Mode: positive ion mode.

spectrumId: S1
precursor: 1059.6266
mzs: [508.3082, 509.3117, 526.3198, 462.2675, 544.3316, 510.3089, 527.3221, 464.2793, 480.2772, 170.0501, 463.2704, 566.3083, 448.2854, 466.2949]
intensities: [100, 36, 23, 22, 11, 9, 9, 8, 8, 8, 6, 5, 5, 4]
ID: Tentative composition C54H95N2O14S2+. This scan alone may not settle the call. (p = 0.68). RT 4.7 min.
Candidates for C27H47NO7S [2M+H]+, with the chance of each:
- CC(CCC(=O)NC(CO)CS(=O)(=O)O)C1CCC2C3CCC4CC(O)CCC4(C)C3CC(O)C12C 7%
- CC(CCC(=O)NC(CO)CS(=O)(=O)O)C1CCC2C3C(O)CC4CC(O)CCC4(C)C3CCC12C (in silico) 6%
- CC(CCC(=O)N(C)CCS(=O)(=O)O)C1CCC2C3C(O)C(O)C4CC(O)CCC4(C)C3CCC12C 4%
- none of these 83%

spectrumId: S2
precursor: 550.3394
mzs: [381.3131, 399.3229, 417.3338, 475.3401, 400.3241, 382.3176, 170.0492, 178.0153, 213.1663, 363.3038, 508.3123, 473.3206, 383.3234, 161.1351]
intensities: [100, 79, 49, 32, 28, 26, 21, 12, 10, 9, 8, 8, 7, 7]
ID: The ion is C27H52NO8S+. RT 4.8 min.

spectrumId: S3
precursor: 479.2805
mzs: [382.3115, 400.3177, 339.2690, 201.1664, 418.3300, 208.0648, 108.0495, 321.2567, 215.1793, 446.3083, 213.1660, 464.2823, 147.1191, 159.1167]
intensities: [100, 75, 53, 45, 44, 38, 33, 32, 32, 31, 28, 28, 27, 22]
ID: Tentative composition C27H43O5S+. This scan alone may not settle the call. RT 4.8 min.

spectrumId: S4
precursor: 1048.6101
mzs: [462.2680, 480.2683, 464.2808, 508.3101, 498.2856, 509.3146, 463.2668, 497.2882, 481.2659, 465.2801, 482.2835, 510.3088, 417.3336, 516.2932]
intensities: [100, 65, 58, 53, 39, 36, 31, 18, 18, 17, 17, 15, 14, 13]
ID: [2M+NH4]+ of C26H45NO7S; a weak lead is Taurocholic acid, CC(CCC(=O)NCCS(=O)(=O)O)C1CCC2C3C(O)CC4CC(O)CCC4(C)C3CC(O)C12C or something close to it. This ion alone may not settle the call. (p = 0.65). RT 4.8 min.

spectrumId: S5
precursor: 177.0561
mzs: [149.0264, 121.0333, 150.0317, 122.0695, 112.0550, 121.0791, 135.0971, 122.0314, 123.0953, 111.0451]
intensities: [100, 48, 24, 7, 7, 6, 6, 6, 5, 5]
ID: Mass differences fit C2H4 to 149.0264. Tentative composition C7H13O3S+. May be an in-source fragment. (p = 0.57). RT 4.9 min.

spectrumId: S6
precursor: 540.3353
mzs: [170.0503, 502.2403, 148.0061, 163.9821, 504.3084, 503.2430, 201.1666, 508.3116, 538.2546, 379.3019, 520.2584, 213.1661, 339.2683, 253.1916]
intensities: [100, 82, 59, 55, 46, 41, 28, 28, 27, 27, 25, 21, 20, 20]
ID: Mass differences fit CH4O to 508.3116. Tentative composition C29H50NO6S+. RT 4.9 min.

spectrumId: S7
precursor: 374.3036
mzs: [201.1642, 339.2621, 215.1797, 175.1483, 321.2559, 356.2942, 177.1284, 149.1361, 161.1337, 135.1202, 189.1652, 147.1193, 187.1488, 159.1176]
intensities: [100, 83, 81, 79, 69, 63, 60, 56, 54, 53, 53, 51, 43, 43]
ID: Mass differences fit H2O to 356.2942. Tentative composition C24H40NO2+. RT 5.1 min.

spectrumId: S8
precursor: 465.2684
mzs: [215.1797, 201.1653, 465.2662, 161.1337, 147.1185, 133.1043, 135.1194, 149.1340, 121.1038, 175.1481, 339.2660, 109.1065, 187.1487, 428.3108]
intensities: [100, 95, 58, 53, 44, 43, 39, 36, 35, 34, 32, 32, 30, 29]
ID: Likely formula C26H44O7S ([M+H-2H2O]+, ion C26H41O5S+). (p = 0.84). RT 5.1 min.
Candidates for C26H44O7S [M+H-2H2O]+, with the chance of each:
- CC(CCC(=O)OCCS(=O)(=O)O)C1CCC2C3C(O)CC4CC(O)CCC4(C)C3CCC12C (in silico) 14%
- CCOC(=O)CCC(C)C1CCC2C3C(O)CC4CC(OS(=O)(=O)O)CCC4(C)C3CCC12C (in silico) 5%
- CCC1C(O)C2C3CCC(C(C)CCC(=O)OS(=O)(=O)O)C3(C)CCC2C2(C)CCC(O)CC12 3%
- none of these 78%

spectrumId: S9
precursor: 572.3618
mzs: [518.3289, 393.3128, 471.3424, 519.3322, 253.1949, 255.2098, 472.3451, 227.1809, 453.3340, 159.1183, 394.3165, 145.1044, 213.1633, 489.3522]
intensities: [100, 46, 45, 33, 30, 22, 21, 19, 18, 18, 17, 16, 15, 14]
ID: Mass differences fit 3 H2O to 518.3289. Likely formula C30H53NO7S ([M+H]+, ion C30H54NO7S+). Class: Steroids and steroid derivatives. (p = 0.84). RT 5.1 min.
Candidates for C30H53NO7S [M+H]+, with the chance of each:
- CC(CCC(C)C1CCC2C3C(O)CC4CC(O)CCC4(C)C3CC(O)C12C)C(C)C(=O)NCCS(=O)(=O)O (in silico) 11%
- CC(C)C(CCC(C)C1CCC2C3C(O)CC4CC(O)CCC4(C)C3CC(O)C12C)C(=O)NCCS(=O)(=O)O (in silico) 3%
- none of these 86%

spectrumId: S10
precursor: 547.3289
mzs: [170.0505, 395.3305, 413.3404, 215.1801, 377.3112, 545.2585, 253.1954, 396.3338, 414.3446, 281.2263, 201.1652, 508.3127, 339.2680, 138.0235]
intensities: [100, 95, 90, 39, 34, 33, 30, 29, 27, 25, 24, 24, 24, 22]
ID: The ion is C28H51O8S+. RT 5.1 min.

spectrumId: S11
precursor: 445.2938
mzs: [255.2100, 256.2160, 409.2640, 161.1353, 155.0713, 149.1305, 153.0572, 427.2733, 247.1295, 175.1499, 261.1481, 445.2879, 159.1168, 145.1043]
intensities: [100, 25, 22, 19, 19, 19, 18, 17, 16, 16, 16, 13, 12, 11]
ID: Tentative composition C27H41O5+. This scan alone may not settle the call. RT 5.2 min.

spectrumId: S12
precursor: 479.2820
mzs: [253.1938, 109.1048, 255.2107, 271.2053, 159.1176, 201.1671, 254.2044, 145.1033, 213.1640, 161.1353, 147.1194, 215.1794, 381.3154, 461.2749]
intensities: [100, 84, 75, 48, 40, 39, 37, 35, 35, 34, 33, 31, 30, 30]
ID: Mass differences fit H2O to 461.2749. Tentative composition C27H43O5S+. This scan alone may not settle the call. (p = 0.88). RT 5.3 min.

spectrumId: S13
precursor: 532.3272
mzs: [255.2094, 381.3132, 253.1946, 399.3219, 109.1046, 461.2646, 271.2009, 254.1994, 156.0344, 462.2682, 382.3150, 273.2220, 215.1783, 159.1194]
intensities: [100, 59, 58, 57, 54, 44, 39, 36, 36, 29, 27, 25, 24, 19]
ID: Tentative composition C27H50NO7S+. This ion alone may not settle the call. (p = 0.70). RT 5.3 min.

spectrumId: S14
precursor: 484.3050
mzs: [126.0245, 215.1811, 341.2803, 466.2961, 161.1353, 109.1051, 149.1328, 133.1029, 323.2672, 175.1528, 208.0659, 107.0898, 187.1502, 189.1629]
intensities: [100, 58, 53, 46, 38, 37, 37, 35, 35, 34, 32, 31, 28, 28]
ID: Mass differences fit H2O to 466.2961. The ion is C26H46NO5S+. This scan alone may not settle the call. RT 5.3 min.

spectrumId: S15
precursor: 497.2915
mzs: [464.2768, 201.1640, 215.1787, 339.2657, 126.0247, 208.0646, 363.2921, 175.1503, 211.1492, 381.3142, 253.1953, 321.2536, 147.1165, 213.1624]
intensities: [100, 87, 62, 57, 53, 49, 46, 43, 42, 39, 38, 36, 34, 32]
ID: The ion is C27H45O6S+. (p = 0.95). RT 5.3 min.

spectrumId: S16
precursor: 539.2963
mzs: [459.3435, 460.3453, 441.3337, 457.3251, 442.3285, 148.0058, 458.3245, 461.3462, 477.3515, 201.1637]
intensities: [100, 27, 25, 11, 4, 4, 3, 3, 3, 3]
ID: Mass differences fit SO3 to 459.3435. Likely formula C27H48O7S ([M+Na]+, ion C27H48NaO7S+). (p = 0.84). RT 5.4 min.

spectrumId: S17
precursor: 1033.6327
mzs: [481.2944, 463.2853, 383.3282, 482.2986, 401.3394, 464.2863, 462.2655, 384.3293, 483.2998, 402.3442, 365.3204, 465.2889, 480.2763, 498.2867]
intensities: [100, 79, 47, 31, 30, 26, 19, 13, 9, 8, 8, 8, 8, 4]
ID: Tentative composition C54H97O14S2+. (p = 0.83). RT 5.4 min.

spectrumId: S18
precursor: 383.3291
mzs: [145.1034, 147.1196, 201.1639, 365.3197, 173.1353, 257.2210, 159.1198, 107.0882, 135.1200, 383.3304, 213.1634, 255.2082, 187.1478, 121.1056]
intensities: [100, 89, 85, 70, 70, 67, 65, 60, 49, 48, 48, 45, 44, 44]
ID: Mass differences fit H2O to 365.3197. The ion is C27H43O+. This scan alone may not settle the call. Some main peaks are unassigned, so the spectrum may be mixed. RT 5.4 min.

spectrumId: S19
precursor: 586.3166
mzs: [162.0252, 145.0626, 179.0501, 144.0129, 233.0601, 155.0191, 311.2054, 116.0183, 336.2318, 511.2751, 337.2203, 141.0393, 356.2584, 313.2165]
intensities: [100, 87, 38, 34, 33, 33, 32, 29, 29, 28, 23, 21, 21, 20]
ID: No annotation. RT 5.4 min.

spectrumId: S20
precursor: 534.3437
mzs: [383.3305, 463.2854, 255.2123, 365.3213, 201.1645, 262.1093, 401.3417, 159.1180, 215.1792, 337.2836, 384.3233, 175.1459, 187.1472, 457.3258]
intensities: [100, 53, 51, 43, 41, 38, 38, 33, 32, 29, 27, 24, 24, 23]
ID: Tentative composition C27H52NO7S+. (p = 0.64). RT 5.4 min.

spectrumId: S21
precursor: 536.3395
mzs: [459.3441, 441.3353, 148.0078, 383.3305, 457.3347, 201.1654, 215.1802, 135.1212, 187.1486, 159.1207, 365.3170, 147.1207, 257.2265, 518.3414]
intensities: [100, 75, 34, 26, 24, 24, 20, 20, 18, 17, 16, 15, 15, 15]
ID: Tentative composition C30H50NO5S+. This scan alone may not settle the call. (p = 0.75). RT 5.5 min.

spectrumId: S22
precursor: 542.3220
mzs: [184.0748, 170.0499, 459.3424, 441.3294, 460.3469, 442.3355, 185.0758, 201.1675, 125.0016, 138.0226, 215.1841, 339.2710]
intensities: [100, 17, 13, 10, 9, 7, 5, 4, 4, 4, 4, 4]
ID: Likely formula C28H48NO7P ([M+H]+, ion C28H49NO7P+). Class: Glycerophospholipids. (p = 0.94). RT 5.5 min.

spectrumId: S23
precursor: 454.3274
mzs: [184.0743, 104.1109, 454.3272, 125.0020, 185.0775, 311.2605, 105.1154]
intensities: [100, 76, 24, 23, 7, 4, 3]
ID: Tentative composition C22H49NO6P+. This scan alone may not settle the call. RT 5.5 min.

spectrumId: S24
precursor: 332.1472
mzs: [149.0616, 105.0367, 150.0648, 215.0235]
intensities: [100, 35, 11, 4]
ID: Tentative composition C18H22NO5+. This ion alone may not settle the call. Some main peaks are unassigned, so the spectrum may be mixed. RT 5.6 min.

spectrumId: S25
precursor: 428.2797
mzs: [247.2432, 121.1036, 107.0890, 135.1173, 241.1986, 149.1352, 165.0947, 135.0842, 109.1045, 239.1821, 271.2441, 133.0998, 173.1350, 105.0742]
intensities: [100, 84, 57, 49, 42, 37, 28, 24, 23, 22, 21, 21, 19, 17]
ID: Tentative composition C26H38NO4+. This scan alone may not settle the call. Some main peaks are unassigned, so the spectrum may be mixed. RT 5.6 min.

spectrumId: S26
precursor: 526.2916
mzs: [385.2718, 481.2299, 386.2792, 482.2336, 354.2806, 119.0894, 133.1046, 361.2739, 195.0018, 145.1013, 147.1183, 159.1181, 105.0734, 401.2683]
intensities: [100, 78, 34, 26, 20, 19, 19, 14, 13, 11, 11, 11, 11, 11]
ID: Mass differences fit C2H8NO4P to 385.2718. Tentative composition C27H45NO7P+. RT 5.7 min.

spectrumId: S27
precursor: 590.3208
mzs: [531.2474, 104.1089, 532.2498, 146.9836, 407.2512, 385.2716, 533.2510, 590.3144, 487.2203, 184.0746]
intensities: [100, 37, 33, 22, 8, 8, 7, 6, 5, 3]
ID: Mass differences fit C3H9N to 531.2474. A weak lead: LPC 22:6, C30H50NO7P, [M+Na]+. (p = 0.63). RT 5.8 min.

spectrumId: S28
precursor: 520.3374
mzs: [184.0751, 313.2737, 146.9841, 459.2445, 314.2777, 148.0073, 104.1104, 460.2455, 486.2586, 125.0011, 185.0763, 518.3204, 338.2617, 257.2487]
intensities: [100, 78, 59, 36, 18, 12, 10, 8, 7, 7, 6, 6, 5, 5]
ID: A weak lead: LPC 18:2, C26H50NO7P, [M+H]+. (p = 0.52). RT 5.8 min.

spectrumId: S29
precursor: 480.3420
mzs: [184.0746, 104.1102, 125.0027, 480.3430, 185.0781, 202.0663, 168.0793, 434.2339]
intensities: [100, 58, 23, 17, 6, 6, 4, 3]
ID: Likely formula C24H50NO6P ([M+H]+, ion C24H51NO6P+). RT 5.8 min.

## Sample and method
Source given for the study: animalia
Mass spectrometer: maXis
Preparation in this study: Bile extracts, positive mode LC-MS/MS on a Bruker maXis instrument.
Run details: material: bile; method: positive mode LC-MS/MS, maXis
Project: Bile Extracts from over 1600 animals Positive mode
